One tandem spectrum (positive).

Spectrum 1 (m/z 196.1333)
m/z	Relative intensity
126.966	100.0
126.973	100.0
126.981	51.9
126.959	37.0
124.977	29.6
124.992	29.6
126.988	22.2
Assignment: Tentative composition C11H18NO2+. Some main peaks are unassigned, so the spectrum may be mixed. It comes off at 565 s.

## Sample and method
Source given for the study: Fungi
Mass spectrometer: micrOTOF
Preparation in this study: Crude extracts of fungal pure cultures analysed by UPLC-HR-ESI-MS/MS on a micrOTOF instrument.
Material: crude extract of pure culture
Method: UPLC-HR-ESI-MS/MS micrOTOF
Setting: root endosphere of plants, Europe
Title: Metabolomics-based chemotaxonomy of root endophytic fungi - UPLC-HR-ESI-MS/MS dataset
